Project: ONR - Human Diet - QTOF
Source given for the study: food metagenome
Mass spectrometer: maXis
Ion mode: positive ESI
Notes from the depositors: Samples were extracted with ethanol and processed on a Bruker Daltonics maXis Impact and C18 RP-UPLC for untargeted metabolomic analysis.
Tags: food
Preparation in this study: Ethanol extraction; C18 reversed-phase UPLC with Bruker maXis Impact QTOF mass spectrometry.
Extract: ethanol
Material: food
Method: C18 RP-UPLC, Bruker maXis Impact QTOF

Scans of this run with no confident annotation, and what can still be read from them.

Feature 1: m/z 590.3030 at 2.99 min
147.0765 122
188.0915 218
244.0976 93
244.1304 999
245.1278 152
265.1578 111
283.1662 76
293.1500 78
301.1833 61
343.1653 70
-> Ion C25H44N5O11+, likely [M+H]+ of C25H43N5O11; structure open.
Fragment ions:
147.0765 C5H11N2O3+
188.0915 C8H14NO4+
244.0976 C14H14NO3+
244.1304 C10H18N3O4+
245.1278 C12H15N5O+•
265.1578 C17H19N3+•
283.1662 C14H23N2O4+
293.1500 C15H21N2O4+

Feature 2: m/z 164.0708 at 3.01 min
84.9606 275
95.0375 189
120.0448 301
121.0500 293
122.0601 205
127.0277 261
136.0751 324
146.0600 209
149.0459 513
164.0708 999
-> Ion formula C9H10NO2+; adduct and structure open. Another ion of the same compound would help confirm this.

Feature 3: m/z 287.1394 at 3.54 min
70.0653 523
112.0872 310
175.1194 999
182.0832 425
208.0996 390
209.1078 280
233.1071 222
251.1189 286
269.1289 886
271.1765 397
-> Ion C16H19N2O3+, likely [M+H]+ of C16H18N2O3; structure open.

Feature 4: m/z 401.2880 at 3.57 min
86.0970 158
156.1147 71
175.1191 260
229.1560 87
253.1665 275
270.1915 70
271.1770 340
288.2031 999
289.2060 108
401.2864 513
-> Likely leucylisoleucylarginine, CCC(C)C(NC(=O)C(N)CC(C)C)C(=O)NC(CCCN=C(N)N)C(=O)O or a close isomer (C18H36N6O4, [M+H]+). Class: Polypeptides.
Fragment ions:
86.0970 C5H12N+
175.1191 C6H15N4O2+
229.1560 C11H21N2O3+
253.1665 C12H21N4O2+
271.1770 C12H23N4O3+
288.2031 C12H26N5O3+
401.2864 precursor

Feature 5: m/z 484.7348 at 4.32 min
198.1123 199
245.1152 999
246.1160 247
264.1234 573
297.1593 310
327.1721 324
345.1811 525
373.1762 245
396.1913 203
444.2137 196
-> No confident formula. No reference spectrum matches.

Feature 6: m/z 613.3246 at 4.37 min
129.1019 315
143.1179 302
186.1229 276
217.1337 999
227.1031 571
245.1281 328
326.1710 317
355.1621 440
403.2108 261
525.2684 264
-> Low-mass fragments fit 143.1179 C7H15N2O+. No confident formula. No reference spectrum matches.

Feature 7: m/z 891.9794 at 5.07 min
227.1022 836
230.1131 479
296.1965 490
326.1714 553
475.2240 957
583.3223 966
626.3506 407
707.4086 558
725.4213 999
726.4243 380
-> No confident formula. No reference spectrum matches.

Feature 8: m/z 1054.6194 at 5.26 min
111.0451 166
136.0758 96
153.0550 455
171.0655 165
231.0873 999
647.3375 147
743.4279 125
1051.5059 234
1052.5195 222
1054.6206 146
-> Low-mass fragments fit 153.0550 C8H9O3+, 136.0758 C8H10NO+. No confident formula. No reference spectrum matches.

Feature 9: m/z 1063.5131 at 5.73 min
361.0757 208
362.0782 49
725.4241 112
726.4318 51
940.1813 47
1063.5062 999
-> Ion C52H80NaO21+, likely [M+Na]+ of C52H80O21; structure open. A better scan would help confirm this.
Fragment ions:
361.0757 C12H18NaO11+
725.4241 C40H62NaO10+
726.4318 C40H63NaO10+•
1063.5062 precursor

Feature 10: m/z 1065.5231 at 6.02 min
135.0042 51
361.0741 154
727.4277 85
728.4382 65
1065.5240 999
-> Ion formula probably C52H82NaO21+. A better scan would help confirm this.
Fragment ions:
361.0741 C12H18NaO11+
728.4382 C38H64O13+•
1065.5240 precursor

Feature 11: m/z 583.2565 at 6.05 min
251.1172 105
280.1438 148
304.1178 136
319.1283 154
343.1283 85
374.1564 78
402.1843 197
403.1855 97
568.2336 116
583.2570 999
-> No confident formula. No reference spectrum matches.

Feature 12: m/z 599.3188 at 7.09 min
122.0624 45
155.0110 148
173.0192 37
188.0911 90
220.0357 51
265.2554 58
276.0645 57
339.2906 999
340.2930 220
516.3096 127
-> Tentatively the lipid LPI 18:1 (C27H51O12P, [M+H]+). A better scan would help confirm this.
Fragment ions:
155.0110 C3H8O5P+
339.2906 C21H39O3+

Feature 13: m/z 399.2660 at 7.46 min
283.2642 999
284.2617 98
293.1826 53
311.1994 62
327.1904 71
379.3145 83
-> Formula candidates: C22H40O4P+ (43% of fragment height). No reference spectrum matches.
